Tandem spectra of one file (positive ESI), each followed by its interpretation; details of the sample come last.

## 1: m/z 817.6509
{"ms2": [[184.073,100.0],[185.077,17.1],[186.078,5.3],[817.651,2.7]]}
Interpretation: Lipid PC 38:1 (C46H90NO8P, [M+H]+); chains and positions are not fixed. What was isolated is the M+1 isotope of that ion. Confidence 0.93.

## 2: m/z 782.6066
{"ms2": [[56.135,15.9],[66.133,17.7],[69.712,18.2],[91.292,29.9],[177.501,20.9],[363.287,71.3,"C23H39O3+"],[391.320,100.0,"C25H43O3+"],[540.796,27.2]]}
Interpretation: Tentative composition C45H85NO7P+. Confidence 0.88.

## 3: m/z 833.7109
{"ms2": [[58.054,4.3],[58.057,5.3],[58.074,4.6],[58.084,4.5],[105.939,4.9],[138.091,5.0,"C8H12NO+"],[152.806,5.1],[163.044,7.0],[184.073,100.0,"C5H15NO4P+"],[383.211,6.9]]}
Interpretation: Tentative composition C47H98N2O7P+. Confidence 0.80.

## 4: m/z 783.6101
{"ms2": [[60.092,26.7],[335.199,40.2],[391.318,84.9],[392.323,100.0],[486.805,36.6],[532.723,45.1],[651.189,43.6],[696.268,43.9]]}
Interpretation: Tentative composition C45H85NO7P+. What was isolated is the M+1 isotope of that ion.

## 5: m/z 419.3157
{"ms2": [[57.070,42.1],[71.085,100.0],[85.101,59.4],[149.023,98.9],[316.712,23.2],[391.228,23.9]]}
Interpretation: Ranked ion formulas (unconfirmed): C26H43O4+ 0.83. If right, neutral C26H42O4, [M+H]+. Under C26H43O4+: main product ions: 149.023 C8H5O3+, 85.101 C6H13+, 71.085 C5H11+, 57.070 C4H9+.

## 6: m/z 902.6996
{"ms2": [[184.073,100.0,"C5H15NO4P+"],[186.097,4.6],[199.025,5.2],[205.854,4.0],[225.195,4.3],[257.761,5.0],[297.995,4.4],[902.694,9.5,"C54H97NO7P+ precursor"]]}
Interpretation: Likely formula C54H96NO7P ([M+H]+, ion C54H97NO7P+). Class: Glycerophospholipids. Confidence 0.80.

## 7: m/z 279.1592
{"ms2": [[57.070,22.0,"C4H9+"],[149.023,100.0,"C8H5O3+ (C8H18O lost)"],[167.034,2.7],[205.086,2.2]]}
Interpretation: Tentatively Dibutyl phthalate, CCCCOC(=O)c1ccccc1C(=O)OCCCC or a related isomer (C16H22O4, [M+H]+). Class: Benzene and substituted derivatives. Confidence 0.52.
Candidates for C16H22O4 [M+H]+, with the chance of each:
  Dibutyl phthalate, CCCCOC(=O)c1ccccc1C(=O)OCCCC (0.52)
  Diisobutyl phthalate, CC(C)COC(=O)c1ccccc1C(=O)OCC(C)C (0.15)
  something else (0.33)

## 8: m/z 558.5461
{"ms2": [[57.070,25.6,"C4H9+"],[71.085,33.1,"C5H11+"],[95.085,22.8,"C7H11+"],[285.243,38.8,"C17H33O3+"],[299.258,100.0,"C18H35O3+"],[313.272,82.3],[450.891,28.5],[483.125,27.7],[523.512,45.6],[547.541,25.9]]}
Interpretation: Likely formula C34H68O4 ([M+NH4]+, ion C34H72NO4+). Class: Glycerolipids. Confidence 0.95.

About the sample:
Organism or sample type: Homo sapiens
Mass spectrometer: Thermo Q Exactive Orbitrap
Material: prostate cancer cells
Extract: butanol-methanol 1:1
Strain: CWR22res
Genotype: THEM6 overexpression
Sample: chromatography: Reversed phase; Acquity CSH C18 (100 x 2.1mm, 1.7um); condition: CWR22res_T6_OE
Project: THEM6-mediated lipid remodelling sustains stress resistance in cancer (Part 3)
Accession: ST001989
